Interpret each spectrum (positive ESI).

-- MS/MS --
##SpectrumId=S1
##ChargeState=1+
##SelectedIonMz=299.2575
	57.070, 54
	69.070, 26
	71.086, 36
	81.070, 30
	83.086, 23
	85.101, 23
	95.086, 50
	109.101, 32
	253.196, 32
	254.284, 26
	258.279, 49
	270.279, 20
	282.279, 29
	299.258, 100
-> A weak lead: MG 15:0, C18H36O4, [M+H-H2O]+. It comes off at 6.2 min.
Fragment ions: m/z 299.258 C18H35O3+ (precursor); m/z 109.101 C8H13+; m/z 95.086 C7H11+; m/z 85.101 C6H13+; m/z 83.086 C6H11+; m/z 81.070 C6H9+; m/z 71.086 C5H11+; m/z 69.070 C5H9+; m/z 57.070 C4H9+

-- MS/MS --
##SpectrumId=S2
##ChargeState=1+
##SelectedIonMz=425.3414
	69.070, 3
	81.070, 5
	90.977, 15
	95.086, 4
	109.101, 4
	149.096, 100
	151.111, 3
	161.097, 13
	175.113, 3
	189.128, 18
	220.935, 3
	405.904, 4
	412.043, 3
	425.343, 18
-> Likely formula C29H44O2 ([M+H]+, ion C29H45O2+). It comes off at 6.2 min.
Fragment ions: m/z 425.343 C29H45O2+ (precursor); m/z 189.128 C13H17O+; m/z 161.097 C11H13O+; m/z 149.096 C10H13O+; m/z 109.101 C8H13+; m/z 95.086 C7H11+; m/z 81.070 C6H9+
Possible structures for C29H44O2 [M+H]+ (probability): 0.50 alpha-Tocotrienol, CC(C)=CCCC(C)=CCCC(C)=CCCC1(C)CCc2c(C)c(O)c(C)c(C)c2O1; 0.04 CC(=CCCC(C)=CCCC(C)=CCCC1(C)CCc2c(C)cc(C)c(C)c2O1)CO (in silico); 0.46 not listed

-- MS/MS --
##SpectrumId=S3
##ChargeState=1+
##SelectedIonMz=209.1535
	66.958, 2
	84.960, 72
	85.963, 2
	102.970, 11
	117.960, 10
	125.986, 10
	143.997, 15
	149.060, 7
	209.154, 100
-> Composition C13H21O2+; not identified further. This scan alone may not settle the call. Some main peaks are unassigned, so the spectrum may be mixed. It comes off at 6.3 min.

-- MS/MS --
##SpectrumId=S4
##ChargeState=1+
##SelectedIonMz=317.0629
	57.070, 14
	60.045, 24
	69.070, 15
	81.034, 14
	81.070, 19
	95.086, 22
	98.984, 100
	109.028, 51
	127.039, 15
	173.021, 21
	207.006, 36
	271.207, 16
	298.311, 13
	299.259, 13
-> Likely formula C9H17O10P ([M+H]+, ion C9H18O10P+). It comes off at 6.3 min.
Fragment ions: m/z 207.006 C6H8O6P+; m/z 173.021 C3H10O6P+; m/z 127.039 C6H7O3+; m/z 109.028 C6H5O2+; m/z 98.984 H4O4P+; m/z 95.086 C7H11+; m/z 81.070 C6H9+; m/z 81.034 C5H5O+; m/z 69.070 C5H9+; m/z 57.070 C4H9+

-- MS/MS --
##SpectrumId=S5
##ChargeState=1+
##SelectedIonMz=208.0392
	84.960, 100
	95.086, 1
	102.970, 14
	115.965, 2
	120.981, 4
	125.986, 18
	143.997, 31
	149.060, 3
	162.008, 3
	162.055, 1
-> Reads as calcium adduct ion (CaC7H10N3O2+). It comes off at 6.3 min.

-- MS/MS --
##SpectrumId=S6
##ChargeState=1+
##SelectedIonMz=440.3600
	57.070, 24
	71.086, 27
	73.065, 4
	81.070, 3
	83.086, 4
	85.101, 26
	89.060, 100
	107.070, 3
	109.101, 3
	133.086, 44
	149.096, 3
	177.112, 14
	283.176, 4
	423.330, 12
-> Tentatively CCCCCCCCCCOCCOCCOCCOCCOCCOCCO or a related isomer (C22H46O7, [M+NH4]+). Class: Organooxygen compounds. It comes off at 6.3 min.
Fragment ions: m/z 177.112 C8H17O4+; m/z 133.086 C6H13O3+; m/z 89.060 C4H9O2+; m/z 85.101 C6H13+; m/z 71.086 C5H11+; m/z 57.070 C4H9+
Possible structures for C22H46O7 [M+NH4]+ (probability): 0.63 CCCCCCCCCCOCCOCCOCCOCCOCCOCCO; 0.06 CC(C)CCCCCCCOCCOCCOCCOCCOCCOCCO; 0.31 not listed

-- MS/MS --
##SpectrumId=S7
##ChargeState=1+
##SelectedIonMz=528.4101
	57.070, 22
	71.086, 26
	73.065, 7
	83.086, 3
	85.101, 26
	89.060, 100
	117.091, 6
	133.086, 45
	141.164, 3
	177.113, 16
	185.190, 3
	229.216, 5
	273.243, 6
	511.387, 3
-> [M+NH4]+ of C26H54O9; probably CCCCCCCCCCOCCOCCOCCOCCOCCOCCOCCOCCO or a near isomer. Class: Organooxygen compounds. It comes off at 6.3 min.
Fragment ions: m/z 273.243 C16H33O3+; m/z 229.216 C14H29O2+; m/z 177.113 C8H17O4+; m/z 133.086 C6H13O3+; m/z 117.091 C6H13O2+; m/z 89.060 C4H9O2+; m/z 85.101 C6H13+; m/z 73.065 C4H9O+; m/z 71.086 C5H11+; m/z 57.070 C4H9+
Possible structures for C26H54O9 [M+NH4]+ (probability): 0.71 CCCCCCCCCCOCCOCCOCCOCCOCCOCCOCCOCCO; 0.29 not listed

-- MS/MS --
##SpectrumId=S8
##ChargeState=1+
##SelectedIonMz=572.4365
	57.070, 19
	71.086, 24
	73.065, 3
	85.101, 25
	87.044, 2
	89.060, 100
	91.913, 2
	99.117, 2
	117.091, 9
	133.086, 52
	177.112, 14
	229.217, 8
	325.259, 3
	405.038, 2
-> Tentatively CCCCCCCCCCOCCOCCOCCOCCOCCOCCOCCOCCOCCO or a related isomer (C28H58O10, [M+NH4]+). It comes off at 6.3 min.
Fragment ions: m/z 229.217 C14H29O2+; m/z 177.112 C8H17O4+; m/z 133.086 C6H13O3+; m/z 117.091 C6H13O2+; m/z 89.060 C4H9O2+; m/z 85.101 C6H13+; m/z 71.086 C5H11+; m/z 57.070 C4H9+
Possible structures for C28H58O10 [M+NH4]+ (probability): 0.53 CCCCCCCCCCOCCOCCOCCOCCOCCOCCOCCOCCOCCO; 0.04 CC(C)CCCCCCCOCCOCCOCCOCCOCCOCCOCCOCCOCCO; 0.43 not listed

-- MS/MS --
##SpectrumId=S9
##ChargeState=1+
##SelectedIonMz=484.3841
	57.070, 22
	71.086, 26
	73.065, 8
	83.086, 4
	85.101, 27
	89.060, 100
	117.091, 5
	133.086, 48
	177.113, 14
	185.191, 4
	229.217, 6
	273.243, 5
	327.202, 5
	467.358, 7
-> Tentatively CCCCCCCCCCOCCOCCOCCOCCOCCOCCOCCO or a related isomer (C24H50O8, [M+NH4]+). It comes off at 6.3 min.
Fragment ions: m/z 467.358 C24H51O8+; m/z 327.202 C14H31O8+; m/z 229.217 C14H29O2+; m/z 185.191 C12H25O+; m/z 177.113 C8H17O4+; m/z 133.086 C6H13O3+; m/z 117.091 C6H13O2+; m/z 89.060 C4H9O2+; m/z 85.101 C6H13+; m/z 83.086 C6H11+; m/z 73.065 C4H9O+; m/z 71.086 C5H11+; m/z 57.070 C4H9+
Possible structures for C24H50O8 [M+NH4]+ (probability): 0.68 CCCCCCCCCCOCCOCCOCCOCCOCCOCCOCCO; 0.32 not listed

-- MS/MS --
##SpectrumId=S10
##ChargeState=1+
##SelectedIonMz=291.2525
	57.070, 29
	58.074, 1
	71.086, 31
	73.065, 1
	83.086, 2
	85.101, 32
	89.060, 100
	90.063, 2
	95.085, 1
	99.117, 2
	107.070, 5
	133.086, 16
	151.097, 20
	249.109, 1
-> Tentatively 2-[2-(2-decoxyethoxy)ethoxy]ethanol, CCCCCCCCCCOCCOCCOCCO or a related isomer (C16H34O4, [M+H]+). It comes off at 6.3 min.
Fragment ions: m/z 151.097 C6H15O4+; m/z 107.070 C4H11O3+; m/z 85.101 C6H13+; m/z 71.086 C5H11+; m/z 57.070 C4H9+
Possible structures for C16H34O4 [M+H]+ (probability): 0.54 2-[2-(2-decoxyethoxy)ethoxy]ethanol, CCCCCCCCCCOCCOCCOCCO; 0.04 2-[2-(2-decan-2-yloxyethoxy)ethoxy]ethanol, CCCCCCCCC(C)OCCOCCOCCO; 0.42 not listed

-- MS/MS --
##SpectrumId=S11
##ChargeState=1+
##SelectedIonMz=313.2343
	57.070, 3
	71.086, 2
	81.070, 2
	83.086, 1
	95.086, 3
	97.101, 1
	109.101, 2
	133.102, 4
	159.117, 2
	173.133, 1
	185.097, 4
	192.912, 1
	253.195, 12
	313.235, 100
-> Composition C16H34NaO4+; not identified further. This ion alone may not settle the call. It comes off at 6.3 min.

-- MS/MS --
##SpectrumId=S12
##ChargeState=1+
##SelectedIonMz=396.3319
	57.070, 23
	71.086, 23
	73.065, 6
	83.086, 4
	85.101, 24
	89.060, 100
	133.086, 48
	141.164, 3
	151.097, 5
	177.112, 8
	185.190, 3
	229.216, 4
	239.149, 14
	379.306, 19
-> Tentatively 2-[2-[2-[2-(2-decoxyethoxy)ethoxy]ethoxy]ethoxy]ethanol, CCCCCCCCCCOCCOCCOCCOCCOCCO or a related isomer (C20H42O6, [M+NH4]+). It comes off at 6.3 min.
Fragment ions: m/z 379.306 C20H43O6+; m/z 239.149 C10H23O6+; m/z 177.112 C8H17O4+; m/z 151.097 C6H15O4+; m/z 133.086 C6H13O3+; m/z 89.060 C4H9O2+; m/z 85.101 C6H13+; m/z 73.065 C4H9O+; m/z 71.086 C5H11+; m/z 57.070 C4H9+
Possible structures for C20H42O6 [M+NH4]+ (probability): 0.53 2-[2-[2-[2-(2-decoxyethoxy)ethoxy]ethoxy]ethoxy]ethanol, CCCCCCCCCCOCCOCCOCCOCCOCCO; 0.06 CCCCC(C)CCCCOCCOCCOCCOCCOCCO; 0.05 CCCCCCC(C)CCOCCOCCOCCOCCOCCO; 0.04 CC(C)CCCCCCCOCCOCCOCCOCCOCCO; 0.04 CCCCCC(C)CCCOCCOCCOCCOCCOCCO; 0.28 not listed

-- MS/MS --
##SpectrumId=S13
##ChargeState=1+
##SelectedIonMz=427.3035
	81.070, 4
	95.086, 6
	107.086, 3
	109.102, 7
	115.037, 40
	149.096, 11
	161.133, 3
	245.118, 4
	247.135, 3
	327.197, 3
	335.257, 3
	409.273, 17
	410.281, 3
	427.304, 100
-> Likely formula C22H44O6 ([M+Na]+, ion C22H44NaO6+). This scan alone may not settle the call. It comes off at 6.3 min.
Fragment ions: m/z 427.304 C22H44NaO6+ (precursor); m/z 161.133 C12H17+; m/z 149.096 C10H13O+; m/z 115.037 C3H8NaO3+; m/z 109.102 C8H13+; m/z 107.086 C8H11+; m/z 95.086 C7H11+; m/z 81.070 C6H9+

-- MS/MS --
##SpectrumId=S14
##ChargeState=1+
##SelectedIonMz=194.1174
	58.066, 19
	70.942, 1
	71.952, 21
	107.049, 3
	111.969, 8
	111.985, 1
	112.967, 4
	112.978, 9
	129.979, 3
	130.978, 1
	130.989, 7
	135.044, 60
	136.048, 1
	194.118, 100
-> Likely formula C11H16NO2 ([M]+, ion C11H16NO2+). It comes off at 6.3 min.
Fragment ions: m/z 194.118 C11H16NO2+ (precursor); m/z 135.044 C8H7O2+; m/z 107.049 C7H7O+; m/z 58.066 C3H8N+
Possible structures for C11H16NO2 [M]+ (probability): 0.48 (4-carboxyphenyl)methyl-trimethylazanium, C[N+](C)(C)Cc1ccc(C(=O)O)cc1; 0.03 (3-carboxyphenyl)methyl-trimethylazanium, C[N+](C)(C)Cc1cccc(C(=O)O)c1; 0.49 not listed

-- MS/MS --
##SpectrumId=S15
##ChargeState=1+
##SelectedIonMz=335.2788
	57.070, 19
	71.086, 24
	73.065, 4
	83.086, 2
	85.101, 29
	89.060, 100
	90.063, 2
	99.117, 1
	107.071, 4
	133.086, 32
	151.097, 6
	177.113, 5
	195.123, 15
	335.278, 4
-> Tentatively 2-[2-[2-(2-decoxyethoxy)ethoxy]ethoxy]ethanol, CCCCCCCCCCOCCOCCOCCOCCO or a related isomer (C18H38O5, [M+H]+). Class: Organooxygen compounds. It comes off at 6.3 min.
Fragment ions: m/z 335.278 C18H39O5+ (precursor); m/z 195.123 C8H19O5+; m/z 151.097 C6H15O4+; m/z 85.101 C6H13+; m/z 73.065 C4H9O+; m/z 71.086 C5H11+; m/z 57.070 C4H9+
Possible structures for C18H38O5 [M+H]+ (probability): 0.70 2-[2-[2-(2-decoxyethoxy)ethoxy]ethoxy]ethanol, CCCCCCCCCCOCCOCCOCCOCCO; 0.30 not listed

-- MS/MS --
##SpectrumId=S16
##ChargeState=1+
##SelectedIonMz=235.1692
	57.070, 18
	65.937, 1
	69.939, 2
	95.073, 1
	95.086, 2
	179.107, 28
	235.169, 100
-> [M+H]+ of C15H22O2, probably 3,5-Ditert-butyl-4-hydroxybenzaldehyde, CC(C)(C)c1cc(C=O)cc(C(C)(C)C)c1O. It comes off at 6.3 min.
Fragment ions: m/z 235.169 C15H23O2+ (precursor); m/z 179.107 C11H15O2+ (piece *c1cc(C=O)cc(C(C)(C)C)c1O); m/z 95.086 C7H11+; m/z 57.070 C4H9+ (piece *C(C)(C)C)
Possible structures for C15H22O2 [M+H]+ (probability): 0.88 3,5-Ditert-butyl-4-hydroxybenzaldehyde, CC(C)(C)c1cc(C=O)cc(C(C)(C)C)c1O; 0.06 3,5-Di-tert-butylsalicylaldehyde, CC(C)(C)c1cc(C=O)c(O)c(C(C)(C)C)c1; 0.06 not listed

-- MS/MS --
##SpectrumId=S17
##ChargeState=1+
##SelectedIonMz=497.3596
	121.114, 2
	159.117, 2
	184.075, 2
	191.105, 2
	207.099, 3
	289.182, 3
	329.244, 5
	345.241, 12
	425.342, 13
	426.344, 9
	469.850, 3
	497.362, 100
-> Likely formula C30H50O4 ([M+Na]+, ion C30H50NaO4+). It comes off at 6.3 min.
Fragment ions: m/z 497.362 C30H50NaO4+ (precursor); m/z 425.342 C29H45O2+; m/z 345.241 C20H34NaO3+; m/z 207.099 C10H16NaO3+; m/z 191.105 C10H16NaO2+; m/z 159.117 C12H15+

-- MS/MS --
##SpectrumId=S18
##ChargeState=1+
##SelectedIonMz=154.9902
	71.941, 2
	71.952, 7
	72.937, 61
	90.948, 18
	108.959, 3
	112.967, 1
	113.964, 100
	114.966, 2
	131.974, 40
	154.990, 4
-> Reads as inorganic or metal-containing ion. It comes off at 6.4 min.

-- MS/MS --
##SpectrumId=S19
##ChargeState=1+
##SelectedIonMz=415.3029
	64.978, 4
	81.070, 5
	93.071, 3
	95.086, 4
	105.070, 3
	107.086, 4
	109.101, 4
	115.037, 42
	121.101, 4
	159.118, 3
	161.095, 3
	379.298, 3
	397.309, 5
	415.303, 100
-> By mass alone: 121.101 C9H13+, 109.101 C8H13+, 107.086 C8H11+, 105.070 C8H9+, 95.086 C7H11+, 93.071 C7H9+, 81.070 C6H9+. It comes off at 6.4 min.

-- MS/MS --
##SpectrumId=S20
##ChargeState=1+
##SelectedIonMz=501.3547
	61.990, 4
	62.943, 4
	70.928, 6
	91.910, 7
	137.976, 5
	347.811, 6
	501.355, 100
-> Composition C29H50NaO5+; not identified further. This ion alone may not settle the call. It comes off at 6.4 min.

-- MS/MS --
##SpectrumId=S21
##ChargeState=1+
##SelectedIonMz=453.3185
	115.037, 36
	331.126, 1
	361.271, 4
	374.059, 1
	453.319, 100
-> Likely formula C24H46O6 ([M+Na]+, ion C24H46NaO6+). It comes off at 6.6 min.
Fragment ions: m/z 453.319 C24H46NaO6+ (precursor); m/z 361.271 C21H38NaO3+; m/z 115.037 C3H8NaO3+

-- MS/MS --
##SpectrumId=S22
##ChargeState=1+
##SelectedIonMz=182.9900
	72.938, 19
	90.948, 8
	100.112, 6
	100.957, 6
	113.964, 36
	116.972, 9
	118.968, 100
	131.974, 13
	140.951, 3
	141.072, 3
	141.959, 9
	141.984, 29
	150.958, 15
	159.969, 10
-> Reads as inorganic or metal-containing ion. It comes off at 6.6 min.

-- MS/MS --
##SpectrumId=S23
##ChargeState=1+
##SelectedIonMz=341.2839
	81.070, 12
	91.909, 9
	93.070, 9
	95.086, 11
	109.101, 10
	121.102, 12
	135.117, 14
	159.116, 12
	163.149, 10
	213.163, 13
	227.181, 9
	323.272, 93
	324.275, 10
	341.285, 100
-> Composition C24H37O+; not identified further. It comes off at 6.6 min.

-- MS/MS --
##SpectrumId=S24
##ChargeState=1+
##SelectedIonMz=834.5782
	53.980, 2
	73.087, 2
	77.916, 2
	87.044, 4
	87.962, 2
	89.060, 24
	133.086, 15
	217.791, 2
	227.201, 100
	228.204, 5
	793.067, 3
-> [M+NH4]+ of C40H80O16; probably CCCCCCCCCCCC(=O)OCCOCCOCCOCCOCCOCCOCCOCCOCCOCCOCCOCCOCCOCCO or a near isomer. Class: Fatty Acyls. It comes off at 6.6 min.
Fragment ions: m/z 227.201 C14H27O2+; m/z 133.086 C6H13O3+; m/z 89.060 C4H9O2+
Possible structures for C40H80O16 [M+NH4]+ (probability): 0.74 CCCCCCCCCCCC(=O)OCCOCCOCCOCCOCCOCCOCCOCCOCCOCCOCCOCCOCCOCCO; 0.26 not listed

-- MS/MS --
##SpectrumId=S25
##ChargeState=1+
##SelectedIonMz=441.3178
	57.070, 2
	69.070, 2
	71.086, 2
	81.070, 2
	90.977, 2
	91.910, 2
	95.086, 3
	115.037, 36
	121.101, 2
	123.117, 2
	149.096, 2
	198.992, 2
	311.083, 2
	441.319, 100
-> By mass alone: 149.096 C10H13O+, 123.117 C9H15+, 121.101 C9H13+, 95.086 C7H11+, 81.070 C6H9+, 71.086 C5H11+. Candidate ion formulas, none certain: C23H46NaO6+ (score 0.09, explains 67%). It comes off at 6.7 min.

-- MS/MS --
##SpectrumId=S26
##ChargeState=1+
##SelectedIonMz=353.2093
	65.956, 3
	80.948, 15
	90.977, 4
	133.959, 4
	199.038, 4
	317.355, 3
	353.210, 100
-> Composition C21H30NaO3+; not identified further. This ion alone may not settle the call. It comes off at 6.7 min.

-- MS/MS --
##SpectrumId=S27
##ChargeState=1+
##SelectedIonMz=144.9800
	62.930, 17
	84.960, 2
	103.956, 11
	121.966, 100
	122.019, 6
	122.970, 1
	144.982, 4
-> Reads as inorganic or metal-containing ion. It comes off at 6.7 min.

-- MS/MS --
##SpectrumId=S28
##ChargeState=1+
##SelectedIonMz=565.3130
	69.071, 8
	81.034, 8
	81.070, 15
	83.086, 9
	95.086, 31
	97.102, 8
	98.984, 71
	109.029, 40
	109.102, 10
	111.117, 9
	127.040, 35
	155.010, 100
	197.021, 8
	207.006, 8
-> Tentative composition C27H50O10P+. It comes off at 6.7 min.
Fragment ions: m/z 207.006 C6H8O6P+; m/z 197.021 C5H10O6P+; m/z 155.010 C3H8O5P+; m/z 127.040 C6H7O3+; m/z 111.117 C8H15+; m/z 109.102 C8H13+; m/z 109.029 C6H5O2+; m/z 98.984 H4O4P+; m/z 97.102 C7H13+; m/z 95.086 C7H11+; m/z 83.086 C6H11+; m/z 81.070 C6H9+; m/z 81.034 C5H5O+; m/z 69.071 C5H9+

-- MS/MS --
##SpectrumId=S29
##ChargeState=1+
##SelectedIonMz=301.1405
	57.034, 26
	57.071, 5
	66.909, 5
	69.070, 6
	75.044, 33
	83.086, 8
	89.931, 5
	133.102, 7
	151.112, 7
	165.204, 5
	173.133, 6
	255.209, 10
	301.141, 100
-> Tentative composition C16H22NaO4+. This scan alone may not settle the call. It comes off at 6.7 min.
Fragment ions: m/z 301.141 C16H22NaO4+ (precursor); m/z 173.133 C13H17+; m/z 151.112 C10H15O+; m/z 133.102 C10H13+; m/z 83.086 C6H11+; m/z 75.044 C3H7O2+; m/z 69.070 C5H9+; m/z 57.071 C4H9+; m/z 57.034 C3H5O+

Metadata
Organism or sample type: Rattus norvegicus
Mass spectrometer: Q Exactive
Preparation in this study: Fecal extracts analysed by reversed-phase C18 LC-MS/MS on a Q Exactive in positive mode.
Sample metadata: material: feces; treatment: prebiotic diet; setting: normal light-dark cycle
Project: ONR Primary - Rat - fecal
